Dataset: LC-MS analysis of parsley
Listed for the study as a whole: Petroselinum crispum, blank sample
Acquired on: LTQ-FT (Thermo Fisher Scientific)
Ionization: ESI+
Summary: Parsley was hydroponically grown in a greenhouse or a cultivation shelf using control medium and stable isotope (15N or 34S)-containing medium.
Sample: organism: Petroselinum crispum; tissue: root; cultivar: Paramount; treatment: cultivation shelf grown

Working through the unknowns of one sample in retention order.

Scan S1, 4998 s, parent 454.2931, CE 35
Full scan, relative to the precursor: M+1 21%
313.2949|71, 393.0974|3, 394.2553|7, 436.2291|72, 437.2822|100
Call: Tentative composition C21H45NO7P+. A better scan would help confirm this. Much of the strong signal is not assigned to this ion.

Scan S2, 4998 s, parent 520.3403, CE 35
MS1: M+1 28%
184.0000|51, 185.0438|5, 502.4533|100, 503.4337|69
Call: Tentative composition C26H51NO7P+. A better scan would help confirm this. Much of the strong signal is not assigned to this ion.

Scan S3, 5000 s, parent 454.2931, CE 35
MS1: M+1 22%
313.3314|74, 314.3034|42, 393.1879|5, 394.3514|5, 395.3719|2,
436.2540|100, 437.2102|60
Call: Tentative composition C21H45NO7P+. A better scan would help confirm this. Much of the strong signal is not assigned to this ion.

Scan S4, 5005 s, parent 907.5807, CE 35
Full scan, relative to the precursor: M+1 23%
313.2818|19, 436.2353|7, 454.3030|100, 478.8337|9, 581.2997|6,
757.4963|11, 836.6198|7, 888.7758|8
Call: Tentative composition C42H89N2O14P2+. Another ion of the same compound would help confirm this. Estimated probability 0.64.
Peak assignments: m/z 454.3030 C21H44NO9+

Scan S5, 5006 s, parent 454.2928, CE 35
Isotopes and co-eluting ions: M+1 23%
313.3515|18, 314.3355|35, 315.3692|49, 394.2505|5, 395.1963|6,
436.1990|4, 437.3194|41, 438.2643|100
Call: Tentative composition C21H45NO7P+. A better scan would help confirm this. Much of the strong signal is not assigned to this ion.

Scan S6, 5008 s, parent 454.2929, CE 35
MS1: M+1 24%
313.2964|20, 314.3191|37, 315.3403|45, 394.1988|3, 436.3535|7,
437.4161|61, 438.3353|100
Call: Tentative composition C21H45NO7P+. Much of the strong signal is not assigned to this ion.

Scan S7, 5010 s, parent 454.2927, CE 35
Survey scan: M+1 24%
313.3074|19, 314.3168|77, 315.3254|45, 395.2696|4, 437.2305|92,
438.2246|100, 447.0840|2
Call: Tentative composition C21H45NO7P+. Much of the strong signal is not assigned to this ion.

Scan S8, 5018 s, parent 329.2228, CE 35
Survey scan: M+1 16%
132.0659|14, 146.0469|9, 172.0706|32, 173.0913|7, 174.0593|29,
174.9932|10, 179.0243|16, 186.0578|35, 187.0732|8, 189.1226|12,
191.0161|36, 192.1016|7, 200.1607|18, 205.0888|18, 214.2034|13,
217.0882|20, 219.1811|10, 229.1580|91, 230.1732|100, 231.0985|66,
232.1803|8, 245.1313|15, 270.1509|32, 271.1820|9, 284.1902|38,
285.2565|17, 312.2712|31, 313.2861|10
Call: Not annotated.

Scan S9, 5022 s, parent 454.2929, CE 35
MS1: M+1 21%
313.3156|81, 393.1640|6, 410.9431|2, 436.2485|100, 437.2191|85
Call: Tentative composition C21H45NO7P+. Much of the strong signal is not assigned to this ion.

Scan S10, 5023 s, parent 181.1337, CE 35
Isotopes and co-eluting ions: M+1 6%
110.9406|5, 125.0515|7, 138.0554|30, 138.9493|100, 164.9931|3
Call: Tentative composition C10H17N2O+. Much of the strong signal is not assigned to this ion.

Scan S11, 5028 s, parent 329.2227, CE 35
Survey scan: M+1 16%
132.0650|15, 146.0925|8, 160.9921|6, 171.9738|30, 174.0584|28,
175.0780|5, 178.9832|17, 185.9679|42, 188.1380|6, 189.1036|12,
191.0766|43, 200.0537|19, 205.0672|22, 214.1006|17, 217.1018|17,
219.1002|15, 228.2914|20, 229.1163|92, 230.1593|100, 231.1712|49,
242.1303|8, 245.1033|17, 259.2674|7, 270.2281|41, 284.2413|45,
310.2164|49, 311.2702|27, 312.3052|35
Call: Unknown.

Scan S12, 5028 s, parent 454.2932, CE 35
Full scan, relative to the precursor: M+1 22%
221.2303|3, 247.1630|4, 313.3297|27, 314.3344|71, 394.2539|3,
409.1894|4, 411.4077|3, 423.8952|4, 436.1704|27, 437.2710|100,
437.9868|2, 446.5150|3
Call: Tentative composition C21H45NO7P+. A better scan would help confirm this.

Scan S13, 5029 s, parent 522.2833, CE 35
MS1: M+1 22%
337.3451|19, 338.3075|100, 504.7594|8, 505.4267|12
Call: Tentative composition C24H45NO9P+. A better scan would help confirm this.

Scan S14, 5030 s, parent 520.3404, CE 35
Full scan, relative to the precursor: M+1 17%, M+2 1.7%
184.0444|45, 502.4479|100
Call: Tentative composition C26H51NO7P+. Much of the strong signal is not assigned to this ion.

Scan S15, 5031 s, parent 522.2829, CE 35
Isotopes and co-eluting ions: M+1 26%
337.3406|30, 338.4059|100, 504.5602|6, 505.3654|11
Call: Tentative composition C24H45NO9P+. A better scan would help confirm this. Much of the strong signal is not assigned to this ion.

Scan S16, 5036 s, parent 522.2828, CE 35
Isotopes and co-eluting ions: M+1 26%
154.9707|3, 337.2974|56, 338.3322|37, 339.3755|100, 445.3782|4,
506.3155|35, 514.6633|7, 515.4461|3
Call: Tentative composition C24H45NO9P+. A better scan would help confirm this. Much of the strong signal is not assigned to this ion.

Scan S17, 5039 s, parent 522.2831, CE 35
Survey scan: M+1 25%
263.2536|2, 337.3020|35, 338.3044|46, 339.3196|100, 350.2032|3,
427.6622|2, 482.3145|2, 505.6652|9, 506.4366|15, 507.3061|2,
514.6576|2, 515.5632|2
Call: Tentative composition C24H45NO9P+. A better scan would help confirm this.

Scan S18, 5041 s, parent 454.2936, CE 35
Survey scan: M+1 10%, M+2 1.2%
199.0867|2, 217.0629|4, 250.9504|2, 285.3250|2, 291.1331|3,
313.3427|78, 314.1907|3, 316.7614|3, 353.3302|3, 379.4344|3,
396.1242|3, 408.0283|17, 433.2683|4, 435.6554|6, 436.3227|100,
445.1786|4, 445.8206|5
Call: Tentative composition C21H45NO7P+. A better scan would help confirm this. Much of the strong signal is not assigned to this ion.

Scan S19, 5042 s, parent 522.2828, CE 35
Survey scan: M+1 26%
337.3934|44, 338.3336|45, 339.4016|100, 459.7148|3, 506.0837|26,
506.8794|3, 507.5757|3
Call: Tentative composition C24H45NO9P+. A better scan would help confirm this. Much of the strong signal is not assigned to this ion.
